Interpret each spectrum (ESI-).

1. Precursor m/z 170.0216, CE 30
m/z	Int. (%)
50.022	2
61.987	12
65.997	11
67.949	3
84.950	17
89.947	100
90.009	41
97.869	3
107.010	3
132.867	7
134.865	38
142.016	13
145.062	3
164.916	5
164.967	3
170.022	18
Reads as inorganic or metal-containing ion. The spectrum may be mixed. Observed at 698 s.

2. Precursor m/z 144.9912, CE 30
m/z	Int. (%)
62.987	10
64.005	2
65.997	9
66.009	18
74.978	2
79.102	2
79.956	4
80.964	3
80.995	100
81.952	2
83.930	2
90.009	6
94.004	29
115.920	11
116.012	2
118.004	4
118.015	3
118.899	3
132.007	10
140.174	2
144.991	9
Reads as inorganic or metal-containing ion. This scan alone may not settle the call. Observed at 698 s.

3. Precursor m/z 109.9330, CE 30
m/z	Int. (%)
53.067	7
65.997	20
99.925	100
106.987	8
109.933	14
Reads as inorganic or metal-containing ion. The spectrum may be mixed. Observed at 700 s.

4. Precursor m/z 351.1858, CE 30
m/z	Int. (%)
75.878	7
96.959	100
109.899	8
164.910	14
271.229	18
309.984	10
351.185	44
Ion formula probably C16H31O6S-. Observed at 703 s.
Structure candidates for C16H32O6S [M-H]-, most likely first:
- dodecyl 3-sulfooxybutanoate, CCCCCCCCCCCCOC(=O)CC(C)OS(=O)(=O)O 0.12
- none of these 0.88
Annotated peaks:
- m/z 96.959 HO4S-
- m/z 351.185 precursor

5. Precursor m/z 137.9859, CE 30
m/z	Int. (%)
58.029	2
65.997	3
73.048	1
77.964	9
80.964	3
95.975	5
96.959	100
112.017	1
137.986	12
Reads as inorganic or metal-containing ion. Observed at 703 s.

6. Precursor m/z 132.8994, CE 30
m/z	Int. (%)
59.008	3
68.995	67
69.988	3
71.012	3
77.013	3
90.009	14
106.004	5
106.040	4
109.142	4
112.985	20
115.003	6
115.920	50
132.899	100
No formula scored well. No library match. The spectrum may be mixed. Observed at 712 s.

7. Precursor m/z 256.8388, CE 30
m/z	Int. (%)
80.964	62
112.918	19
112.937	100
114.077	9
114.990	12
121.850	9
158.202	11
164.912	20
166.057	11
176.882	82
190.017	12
Reads as inorganic or metal-containing ion. Observed at 716 s.

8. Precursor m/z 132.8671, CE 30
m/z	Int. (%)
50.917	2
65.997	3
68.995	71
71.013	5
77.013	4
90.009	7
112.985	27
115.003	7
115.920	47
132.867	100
No formula scored well. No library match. The spectrum may be mixed. Observed at 719 s.

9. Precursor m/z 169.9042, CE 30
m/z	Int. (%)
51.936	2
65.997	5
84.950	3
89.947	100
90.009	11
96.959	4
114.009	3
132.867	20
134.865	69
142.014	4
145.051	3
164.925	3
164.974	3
Reads as inorganic or metal-containing ion. The spectrum may be mixed. Observed at 720 s.

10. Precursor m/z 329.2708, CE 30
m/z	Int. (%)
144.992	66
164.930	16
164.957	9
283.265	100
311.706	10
Ion formula C19H37O4-; adduct and structure open. Observed at 744 s.

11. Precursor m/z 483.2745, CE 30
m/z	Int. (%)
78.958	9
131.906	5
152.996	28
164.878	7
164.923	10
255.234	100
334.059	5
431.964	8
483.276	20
Ion formula probably C22H44O9P-. The call may need more than this one scan. Observed at 752 s.

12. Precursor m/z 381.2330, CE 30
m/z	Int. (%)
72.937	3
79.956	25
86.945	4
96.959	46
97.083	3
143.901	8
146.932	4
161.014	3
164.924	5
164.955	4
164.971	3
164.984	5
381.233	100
Ranked ion formulas (unconfirmed): C18H37O6S- (score 0.23, explains 37%). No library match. Observed at 757 s.

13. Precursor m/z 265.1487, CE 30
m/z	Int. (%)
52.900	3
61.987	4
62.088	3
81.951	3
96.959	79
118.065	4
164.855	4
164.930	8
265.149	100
Ranked ion formulas (unconfirmed): C12H25O4S- (score 0.66, explains 39%). If right, neutral C12H26O4S, [M-H]-. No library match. Observed at 763 s.

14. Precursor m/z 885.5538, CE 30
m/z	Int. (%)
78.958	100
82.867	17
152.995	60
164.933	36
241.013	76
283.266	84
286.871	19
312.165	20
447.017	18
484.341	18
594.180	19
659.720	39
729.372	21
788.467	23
Likely formula C47H83O13P ([M-H]-, ion C47H82O13P-). Observed at 771 s.

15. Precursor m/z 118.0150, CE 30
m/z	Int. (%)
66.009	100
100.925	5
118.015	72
Ion formula C3H4NO4-; adduct and structure open. This scan alone may not settle the call. Observed at 784 s.

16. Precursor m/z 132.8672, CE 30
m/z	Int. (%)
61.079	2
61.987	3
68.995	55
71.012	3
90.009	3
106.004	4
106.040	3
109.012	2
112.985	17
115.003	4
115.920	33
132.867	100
No formula scored well. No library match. Observed at 797 s.

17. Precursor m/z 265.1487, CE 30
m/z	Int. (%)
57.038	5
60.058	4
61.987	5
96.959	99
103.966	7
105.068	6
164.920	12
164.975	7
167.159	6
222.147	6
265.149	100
Ranked ion formulas (unconfirmed): C12H25O4S- (score 0.49, explains 37%). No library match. Observed at 804 s.

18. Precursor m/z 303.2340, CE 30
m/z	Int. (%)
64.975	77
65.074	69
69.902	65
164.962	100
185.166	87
Ion formula probably C20H31O2-. Much of the strong signal is not assigned to this ion. Observed at 846 s.

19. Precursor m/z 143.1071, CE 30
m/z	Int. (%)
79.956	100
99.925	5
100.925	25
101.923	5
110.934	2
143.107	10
Reads as inorganic or metal-containing ion. The spectrum may be mixed. Observed at 851 s.

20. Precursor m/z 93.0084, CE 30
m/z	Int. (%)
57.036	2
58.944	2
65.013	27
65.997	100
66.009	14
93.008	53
Precursor loses HCN to 65.997, CO to 65.013. No formula scored well. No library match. Observed at 859 s.

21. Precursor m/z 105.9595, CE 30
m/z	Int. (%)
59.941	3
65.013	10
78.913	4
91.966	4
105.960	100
Reads as inorganic or metal-containing ion. Observed at 877 s.

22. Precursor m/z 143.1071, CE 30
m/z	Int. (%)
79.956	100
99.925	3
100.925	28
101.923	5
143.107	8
Reads as inorganic or metal-containing ion. The spectrum may be mixed. Observed at 881 s.

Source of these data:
Organism or sample type: Homo sapiens
Acquired on: Thermo Q Exactive Orbitrap
Preparation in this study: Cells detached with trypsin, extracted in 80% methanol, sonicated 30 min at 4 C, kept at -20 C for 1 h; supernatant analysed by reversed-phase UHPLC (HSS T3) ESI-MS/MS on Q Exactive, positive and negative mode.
Sample metadata: material: cultured cells; treatment: normoxia (control); strain: T24 bladder cancer cell line; method: negative mode, reversed phase; time: 24 h
Title: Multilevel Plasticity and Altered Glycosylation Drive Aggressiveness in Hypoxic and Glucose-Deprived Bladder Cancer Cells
